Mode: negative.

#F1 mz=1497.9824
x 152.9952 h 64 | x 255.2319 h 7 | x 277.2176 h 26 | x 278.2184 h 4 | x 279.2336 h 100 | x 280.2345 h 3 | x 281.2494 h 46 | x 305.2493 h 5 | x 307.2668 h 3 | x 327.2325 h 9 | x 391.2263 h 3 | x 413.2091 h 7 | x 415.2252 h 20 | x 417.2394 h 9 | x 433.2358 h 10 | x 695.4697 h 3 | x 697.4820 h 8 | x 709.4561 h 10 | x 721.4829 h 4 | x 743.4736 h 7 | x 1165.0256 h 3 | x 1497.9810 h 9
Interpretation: Tentative composition C85H143O17P2-. Estimated probability 0.66. It comes off at 14.0 min.
Peaks: 277.2176: C18H29O2- | 279.2336: C18H31O2- | 281.2494: C18H33O2- | 305.2493: C20H33O2- | 327.2325: C15H36O5P- | 1497.9810: precursor

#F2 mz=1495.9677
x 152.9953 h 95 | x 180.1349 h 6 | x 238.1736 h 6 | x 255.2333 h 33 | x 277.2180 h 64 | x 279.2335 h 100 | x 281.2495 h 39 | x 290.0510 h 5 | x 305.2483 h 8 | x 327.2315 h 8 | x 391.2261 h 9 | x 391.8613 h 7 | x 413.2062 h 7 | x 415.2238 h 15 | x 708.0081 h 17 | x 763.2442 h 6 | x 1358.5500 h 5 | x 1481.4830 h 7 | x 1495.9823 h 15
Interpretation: Tentative composition C83H142NaO17P2-. This ion alone may not settle the call. Estimated probability 0.76. It comes off at 14.0 min.
Peaks: 255.2333: C16H31O2- | 277.2180: C18H29O2- | 279.2335: C18H31O2- | 281.2495: C18H33O2- | 305.2483: C18H34NaO2- | 415.2238: C19H37NaO6P- | 1495.9823: precursor

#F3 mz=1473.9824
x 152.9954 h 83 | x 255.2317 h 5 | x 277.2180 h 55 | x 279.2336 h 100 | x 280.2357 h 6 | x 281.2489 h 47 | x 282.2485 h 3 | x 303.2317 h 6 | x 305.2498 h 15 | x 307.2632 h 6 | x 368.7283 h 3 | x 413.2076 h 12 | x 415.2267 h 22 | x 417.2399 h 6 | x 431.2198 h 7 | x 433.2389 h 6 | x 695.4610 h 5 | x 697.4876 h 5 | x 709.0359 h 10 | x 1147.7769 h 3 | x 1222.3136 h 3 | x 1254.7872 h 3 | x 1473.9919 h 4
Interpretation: C83H143O17P2-; most likely C83H144O17P2 as [M-H]-. No structure assigned. Estimated probability 0.71. It comes off at 14.1 min.
Peaks: 277.2180: C18H29O2- | 279.2336: C18H31O2- | 281.2489: C18H33O2- | 305.2498: C20H33O2- | 415.2267: C21H36O6P- | 1473.9919: precursor

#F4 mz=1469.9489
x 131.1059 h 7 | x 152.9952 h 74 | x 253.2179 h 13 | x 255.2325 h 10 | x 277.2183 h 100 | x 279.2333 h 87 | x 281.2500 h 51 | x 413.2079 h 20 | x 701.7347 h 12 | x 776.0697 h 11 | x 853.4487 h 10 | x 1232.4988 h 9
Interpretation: Tentatively the lipid CL 72:8 (C81H142O17P2, [M+Na-2H]-). This ion alone may not settle the call. Estimated probability 0.51. It comes off at 14.1 min.
Peaks: 253.2179: C16H29O2- | 277.2183: C18H29O2- | 279.2333: C18H31O2- | 281.2500: C18H33O2- | 413.2079: C19H35NaO6P-

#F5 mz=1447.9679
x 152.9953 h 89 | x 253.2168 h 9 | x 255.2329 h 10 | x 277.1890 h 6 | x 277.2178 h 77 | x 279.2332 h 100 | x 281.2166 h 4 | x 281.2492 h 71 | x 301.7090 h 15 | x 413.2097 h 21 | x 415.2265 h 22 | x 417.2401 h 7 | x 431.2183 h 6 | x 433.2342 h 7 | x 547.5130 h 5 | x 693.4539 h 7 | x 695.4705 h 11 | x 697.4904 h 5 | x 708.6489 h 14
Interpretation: C81H141O17P2-; most likely C81H142O17P2 as [M-H]-. No structure assigned. Class: Glycerophospholipids. Estimated probability 0.79. It comes off at 14.1 min.
Peaks: 277.2178: C18H29O2- | 279.2332: C18H31O2- | 281.2492: C18H33O2- | 415.2265: C21H36O6P-

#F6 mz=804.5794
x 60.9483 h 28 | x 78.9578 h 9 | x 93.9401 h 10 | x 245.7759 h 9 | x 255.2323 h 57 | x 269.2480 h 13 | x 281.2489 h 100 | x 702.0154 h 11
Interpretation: Composition C43H83NO10P-; not identified further. A better scan would help confirm this. It comes off at 14.1 min.

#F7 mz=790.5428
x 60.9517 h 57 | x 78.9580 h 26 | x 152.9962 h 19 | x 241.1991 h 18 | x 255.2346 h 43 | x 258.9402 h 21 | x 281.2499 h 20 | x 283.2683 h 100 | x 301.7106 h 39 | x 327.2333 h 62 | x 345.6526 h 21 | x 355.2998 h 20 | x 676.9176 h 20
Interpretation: Tentative composition C45H77NO8P-. A better scan would help confirm this. Much of the strong signal is not assigned to this ion. It comes off at 14.2 min.

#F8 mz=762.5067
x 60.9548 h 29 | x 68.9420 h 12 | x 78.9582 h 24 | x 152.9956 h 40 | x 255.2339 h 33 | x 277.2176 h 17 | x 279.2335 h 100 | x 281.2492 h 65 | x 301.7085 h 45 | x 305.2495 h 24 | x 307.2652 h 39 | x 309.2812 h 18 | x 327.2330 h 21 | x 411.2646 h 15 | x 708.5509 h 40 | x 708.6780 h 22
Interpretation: C43H73NO8P-; most likely C43H74NO8P as [M-H]-. No structure assigned. A better scan would help confirm this. Estimated probability 0.79. It comes off at 14.2 min.
Peaks: 152.9956: C3H6O5P- | 255.2339: C16H31O2- | 277.2176: C18H29O2- | 279.2335: C18H31O2- | 281.2492: C18H33O2- | 305.2495: C20H33O2- | 307.2652: C20H35O2- | 309.2812: C20H37O2- | 327.2330: C15H36O5P-

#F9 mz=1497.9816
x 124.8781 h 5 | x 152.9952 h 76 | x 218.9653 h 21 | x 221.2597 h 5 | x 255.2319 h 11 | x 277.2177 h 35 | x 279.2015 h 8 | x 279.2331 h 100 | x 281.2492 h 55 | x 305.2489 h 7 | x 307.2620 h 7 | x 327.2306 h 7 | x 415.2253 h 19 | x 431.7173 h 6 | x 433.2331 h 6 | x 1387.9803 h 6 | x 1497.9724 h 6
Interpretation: Tentative composition C83H144NaO17P2-. This ion alone may not settle the call. Estimated probability 0.74. It comes off at 14.2 min.
Peaks: 277.2177: C18H29O2- | 279.2331: C18H31O2- | 281.2492: C18H33O2- | 307.2620: C18H36NaO2- | 415.2253: C19H37NaO6P- | 1497.9724: precursor

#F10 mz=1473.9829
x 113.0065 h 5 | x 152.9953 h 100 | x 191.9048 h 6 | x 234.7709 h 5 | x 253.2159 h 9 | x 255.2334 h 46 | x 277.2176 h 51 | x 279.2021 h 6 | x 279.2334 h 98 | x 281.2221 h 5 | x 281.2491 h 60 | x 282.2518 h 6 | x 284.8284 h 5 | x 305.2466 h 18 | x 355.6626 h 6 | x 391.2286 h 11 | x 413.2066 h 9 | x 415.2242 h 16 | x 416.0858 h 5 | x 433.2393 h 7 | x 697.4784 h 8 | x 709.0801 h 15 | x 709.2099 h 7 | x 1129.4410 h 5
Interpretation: C83H143O17P2-; most likely C83H144O17P2 as [M-H]-. No structure assigned. Estimated probability 0.70. It comes off at 14.2 min.
Peaks: 255.2334: C16H31O2- | 277.2176: C18H29O2- | 279.2334: C18H31O2- | 281.2491: C18H33O2-

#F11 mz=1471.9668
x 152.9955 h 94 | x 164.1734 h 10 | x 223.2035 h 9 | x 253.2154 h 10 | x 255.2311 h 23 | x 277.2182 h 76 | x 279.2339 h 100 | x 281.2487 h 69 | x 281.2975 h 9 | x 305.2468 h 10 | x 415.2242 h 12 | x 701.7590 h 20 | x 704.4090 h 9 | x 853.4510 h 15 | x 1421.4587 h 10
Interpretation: C81H142NaO17P2-; most likely C81H144O17P2 as [M+Na-2H]-. No structure assigned. Class: Glycerophospholipids. This ion alone may not settle the call. Estimated probability 0.72. It comes off at 14.2 min.
Peaks: 253.2154: C14H30NaO2- | 277.2182: C18H29O2- | 279.2339: C18H31O2- | 305.2468: C18H34NaO2- | 415.2242: C19H37NaO6P-

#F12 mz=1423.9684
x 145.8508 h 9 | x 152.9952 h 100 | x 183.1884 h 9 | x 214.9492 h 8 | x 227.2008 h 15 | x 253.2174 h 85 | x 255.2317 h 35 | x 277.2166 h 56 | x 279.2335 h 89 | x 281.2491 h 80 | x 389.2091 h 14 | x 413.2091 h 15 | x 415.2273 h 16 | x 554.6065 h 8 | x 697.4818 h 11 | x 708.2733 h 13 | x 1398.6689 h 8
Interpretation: Tentative composition C79H141O17P2-. A better scan would help confirm this. Estimated probability 0.71. It comes off at 14.3 min.
Peaks: 253.2174: C16H29O2- | 279.2335: C18H31O2- | 281.2491: C18H33O2- | 415.2273: C21H36O6P-

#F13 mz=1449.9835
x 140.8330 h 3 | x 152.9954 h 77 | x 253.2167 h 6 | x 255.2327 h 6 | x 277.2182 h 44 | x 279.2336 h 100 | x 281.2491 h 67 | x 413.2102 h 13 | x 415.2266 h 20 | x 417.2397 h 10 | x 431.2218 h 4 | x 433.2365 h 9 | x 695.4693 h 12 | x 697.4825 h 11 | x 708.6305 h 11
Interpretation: C81H143O17P2-; most likely C81H144O17P2 as [M-H]-. No structure assigned. Estimated probability 0.77. It comes off at 14.3 min.
Peaks: 277.2182: C18H29O2- | 279.2336: C18H31O2- | 281.2491: C18H33O2- | 413.2102: C21H34O6P- | 415.2266: C21H36O6P- | 433.2365: C21H38O7P-

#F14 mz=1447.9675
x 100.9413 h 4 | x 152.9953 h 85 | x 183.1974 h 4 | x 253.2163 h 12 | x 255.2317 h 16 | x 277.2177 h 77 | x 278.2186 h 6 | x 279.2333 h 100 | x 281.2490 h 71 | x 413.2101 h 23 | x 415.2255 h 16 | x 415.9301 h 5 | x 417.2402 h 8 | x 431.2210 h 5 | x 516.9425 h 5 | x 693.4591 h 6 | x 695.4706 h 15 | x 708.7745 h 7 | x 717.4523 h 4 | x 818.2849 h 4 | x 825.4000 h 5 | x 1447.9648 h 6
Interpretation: C81H141O17P2-; most likely C81H142O17P2 as [M-H]-. No structure assigned. Class: Glycerophospholipids. Estimated probability 0.79. It comes off at 14.3 min.
Peaks: 277.2177: C18H29O2- | 279.2333: C18H31O2- | 281.2490: C18H33O2- | 413.2101: C21H34O6P- | 431.2210: C21H36O7P- | 1447.9648: precursor

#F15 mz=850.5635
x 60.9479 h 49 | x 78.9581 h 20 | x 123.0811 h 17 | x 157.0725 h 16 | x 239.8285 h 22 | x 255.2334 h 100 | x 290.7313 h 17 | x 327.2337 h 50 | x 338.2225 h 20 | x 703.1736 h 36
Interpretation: Probably PC 38:6, C46H80NO8P, as [M+HCOO]-. It comes off at 14.3 min.

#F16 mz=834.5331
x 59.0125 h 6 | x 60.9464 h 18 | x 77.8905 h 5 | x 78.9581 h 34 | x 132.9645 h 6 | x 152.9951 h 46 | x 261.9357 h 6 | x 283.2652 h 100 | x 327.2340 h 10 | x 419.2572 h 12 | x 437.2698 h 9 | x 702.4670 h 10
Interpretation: C46H77NO10P-; most likely C46H78NO10P as [M-H]-. No structure assigned. A better scan would help confirm this. Estimated probability 0.76. It comes off at 14.4 min.
Peaks: 283.2652: C18H35O2- | 327.2340: C22H31O2- | 419.2572: C21H40O6P- | 437.2698: C21H42O7P- | 702.4670: C44H65NO4P-

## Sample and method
Organism or sample type: Danio rerio
Mass spectrometer: Thermo Q Exactive HF-X Orbitrap
Material: muscle
Time: 4 weeks
Method: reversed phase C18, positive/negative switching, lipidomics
Genotype: wild type
Sample: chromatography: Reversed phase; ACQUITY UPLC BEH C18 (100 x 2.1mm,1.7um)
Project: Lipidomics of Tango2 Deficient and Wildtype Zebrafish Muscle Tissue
